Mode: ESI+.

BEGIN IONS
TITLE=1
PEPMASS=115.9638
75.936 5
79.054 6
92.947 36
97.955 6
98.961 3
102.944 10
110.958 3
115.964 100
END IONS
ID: Reads as inorganic or metal-containing ion. Eluted at 7.4 min.

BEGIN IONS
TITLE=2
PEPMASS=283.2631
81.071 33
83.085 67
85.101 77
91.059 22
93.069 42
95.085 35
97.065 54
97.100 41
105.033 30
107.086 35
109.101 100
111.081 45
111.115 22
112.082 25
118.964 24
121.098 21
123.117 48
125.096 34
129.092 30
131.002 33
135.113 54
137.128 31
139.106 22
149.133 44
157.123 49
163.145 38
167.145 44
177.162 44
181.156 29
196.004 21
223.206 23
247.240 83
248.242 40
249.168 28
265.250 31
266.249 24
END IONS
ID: Composition C18H35O2+; not identified further. Eluted at 7.3 min.

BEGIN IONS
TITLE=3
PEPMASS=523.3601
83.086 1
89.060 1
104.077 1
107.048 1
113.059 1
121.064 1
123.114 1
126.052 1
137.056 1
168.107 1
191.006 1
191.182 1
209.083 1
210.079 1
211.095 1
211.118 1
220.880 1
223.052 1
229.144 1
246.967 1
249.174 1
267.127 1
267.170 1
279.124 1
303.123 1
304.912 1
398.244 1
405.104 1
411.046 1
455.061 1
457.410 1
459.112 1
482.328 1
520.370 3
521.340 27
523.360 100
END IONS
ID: Best ion formula, uncertain: C28H52NaO7+. This scan alone may not settle the call. Eluted at 7.4 min.

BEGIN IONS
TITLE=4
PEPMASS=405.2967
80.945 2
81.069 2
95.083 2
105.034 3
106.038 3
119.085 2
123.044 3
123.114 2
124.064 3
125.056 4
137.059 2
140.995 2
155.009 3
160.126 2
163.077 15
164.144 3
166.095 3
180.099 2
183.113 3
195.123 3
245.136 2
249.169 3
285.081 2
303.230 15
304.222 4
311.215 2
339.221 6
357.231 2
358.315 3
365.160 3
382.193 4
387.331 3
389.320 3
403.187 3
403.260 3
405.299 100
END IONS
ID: Small ions: 123.044 C7H7O2+, 119.085 C9H11+. No confident formula. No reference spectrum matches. Eluted at 7.4 min.

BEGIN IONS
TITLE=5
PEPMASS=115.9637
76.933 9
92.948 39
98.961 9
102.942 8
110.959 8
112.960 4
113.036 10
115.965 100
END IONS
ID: Reads as inorganic or metal-containing ion. Eluted at 7.3 min.

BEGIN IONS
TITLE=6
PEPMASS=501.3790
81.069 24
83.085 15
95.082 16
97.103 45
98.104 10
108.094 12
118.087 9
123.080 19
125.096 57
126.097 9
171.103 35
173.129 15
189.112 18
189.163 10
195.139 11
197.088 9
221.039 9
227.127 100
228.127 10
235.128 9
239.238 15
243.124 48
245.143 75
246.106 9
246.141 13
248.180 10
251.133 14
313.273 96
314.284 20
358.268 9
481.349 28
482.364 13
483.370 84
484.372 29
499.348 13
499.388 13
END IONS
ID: Composition C28H53O7+; not identified further. This scan alone may not settle the call. Eluted at 7.4 min.

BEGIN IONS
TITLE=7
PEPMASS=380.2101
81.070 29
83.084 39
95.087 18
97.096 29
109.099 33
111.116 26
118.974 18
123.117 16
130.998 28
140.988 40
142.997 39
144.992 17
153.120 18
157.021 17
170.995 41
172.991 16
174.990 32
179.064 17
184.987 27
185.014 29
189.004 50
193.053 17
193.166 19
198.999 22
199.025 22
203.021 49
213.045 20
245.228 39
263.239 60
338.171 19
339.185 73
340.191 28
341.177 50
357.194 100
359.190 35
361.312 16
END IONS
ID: Small ions: 123.117 C9H15+, 81.070 C6H9+. No confident formula. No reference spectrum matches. Eluted at 7.4 min.

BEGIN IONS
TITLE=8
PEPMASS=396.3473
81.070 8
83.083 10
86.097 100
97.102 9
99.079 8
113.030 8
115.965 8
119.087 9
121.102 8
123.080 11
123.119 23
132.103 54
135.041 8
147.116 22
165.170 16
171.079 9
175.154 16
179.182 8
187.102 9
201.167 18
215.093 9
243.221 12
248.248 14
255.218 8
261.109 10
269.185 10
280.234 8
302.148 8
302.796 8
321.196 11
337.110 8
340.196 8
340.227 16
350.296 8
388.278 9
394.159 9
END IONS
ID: A weak lead: FA 18:1 amide of leucine, C24H45NO3, [M+H]+. Eluted at 7.4 min.

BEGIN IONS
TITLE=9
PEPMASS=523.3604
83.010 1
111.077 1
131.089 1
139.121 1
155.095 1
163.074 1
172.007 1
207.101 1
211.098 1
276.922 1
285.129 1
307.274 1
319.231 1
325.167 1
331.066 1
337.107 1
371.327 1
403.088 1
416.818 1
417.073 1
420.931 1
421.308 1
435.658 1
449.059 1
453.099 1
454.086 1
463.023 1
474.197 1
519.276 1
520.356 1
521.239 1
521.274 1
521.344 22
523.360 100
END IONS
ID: Best ion formula, uncertain: C28H52NaO7+. This scan alone may not settle the call. Eluted at 7.4 min.

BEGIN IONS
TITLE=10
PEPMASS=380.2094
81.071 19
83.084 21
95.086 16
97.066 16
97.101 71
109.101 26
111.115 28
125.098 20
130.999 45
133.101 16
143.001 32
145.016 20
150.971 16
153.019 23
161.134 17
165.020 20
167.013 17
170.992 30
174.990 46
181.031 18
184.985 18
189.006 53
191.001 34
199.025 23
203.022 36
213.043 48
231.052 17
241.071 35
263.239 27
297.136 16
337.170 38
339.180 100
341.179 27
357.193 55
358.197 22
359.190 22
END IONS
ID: Small ions: 133.101 C10H13+, 97.101 C7H13+. No confident formula. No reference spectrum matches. Eluted at 7.4 min.

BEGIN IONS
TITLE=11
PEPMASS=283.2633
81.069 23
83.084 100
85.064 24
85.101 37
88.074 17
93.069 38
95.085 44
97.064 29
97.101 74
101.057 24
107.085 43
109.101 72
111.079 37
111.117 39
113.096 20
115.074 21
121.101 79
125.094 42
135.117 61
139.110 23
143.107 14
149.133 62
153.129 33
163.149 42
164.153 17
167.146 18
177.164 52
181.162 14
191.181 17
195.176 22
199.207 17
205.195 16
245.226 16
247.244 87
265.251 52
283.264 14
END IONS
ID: Composition C18H35O2+; not identified further. Eluted at 7.4 min.

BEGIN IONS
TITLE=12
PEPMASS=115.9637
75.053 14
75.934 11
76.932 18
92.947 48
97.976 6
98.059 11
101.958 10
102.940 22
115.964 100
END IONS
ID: Reads as inorganic or metal-containing ion. Eluted at 7.3 min.

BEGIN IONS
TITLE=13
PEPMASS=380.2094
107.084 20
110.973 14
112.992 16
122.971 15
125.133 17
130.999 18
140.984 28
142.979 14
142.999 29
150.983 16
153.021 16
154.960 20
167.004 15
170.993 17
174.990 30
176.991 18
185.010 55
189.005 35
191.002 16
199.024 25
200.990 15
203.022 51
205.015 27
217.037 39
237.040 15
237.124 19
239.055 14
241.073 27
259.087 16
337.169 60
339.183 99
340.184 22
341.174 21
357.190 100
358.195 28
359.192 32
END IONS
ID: Reads as metal adduct ion. Eluted at 7.3 min.

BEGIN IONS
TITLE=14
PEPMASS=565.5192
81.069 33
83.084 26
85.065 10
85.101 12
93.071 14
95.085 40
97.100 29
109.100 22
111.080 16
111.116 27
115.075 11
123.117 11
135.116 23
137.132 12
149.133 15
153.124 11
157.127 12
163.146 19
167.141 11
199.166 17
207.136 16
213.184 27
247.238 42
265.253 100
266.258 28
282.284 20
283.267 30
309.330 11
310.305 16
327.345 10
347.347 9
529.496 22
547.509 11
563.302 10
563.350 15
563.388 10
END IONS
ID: Composition C36H69O4+; not identified further. This scan alone may not settle the call. Eluted at 7.4 min.

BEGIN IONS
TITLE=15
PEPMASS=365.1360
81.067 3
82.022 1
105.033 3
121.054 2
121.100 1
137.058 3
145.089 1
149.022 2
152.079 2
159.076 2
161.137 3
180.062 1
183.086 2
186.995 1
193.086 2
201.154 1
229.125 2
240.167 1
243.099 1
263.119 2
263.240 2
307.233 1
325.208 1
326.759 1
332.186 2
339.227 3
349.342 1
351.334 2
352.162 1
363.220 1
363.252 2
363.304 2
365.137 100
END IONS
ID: Best ion formula, uncertain: C20H22NaO5+. Another ion of the same compound would help confirm this. Eluted at 7.3 min.

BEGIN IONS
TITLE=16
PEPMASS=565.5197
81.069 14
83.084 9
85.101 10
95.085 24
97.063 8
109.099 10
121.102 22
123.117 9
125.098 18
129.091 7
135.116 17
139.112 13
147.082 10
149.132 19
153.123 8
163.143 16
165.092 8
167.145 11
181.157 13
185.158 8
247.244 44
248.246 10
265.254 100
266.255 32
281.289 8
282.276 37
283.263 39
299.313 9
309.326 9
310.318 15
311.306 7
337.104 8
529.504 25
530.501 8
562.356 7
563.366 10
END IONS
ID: Composition C36H69O4+; not identified further. Eluted at 7.4 min.

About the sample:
Source: Homo sapiens
Acquired on: maXis
Material: stool
Extract: 90% EtOH
Treatment: antibiotic use within <1 week
Clinical group: vaginal birth
Project: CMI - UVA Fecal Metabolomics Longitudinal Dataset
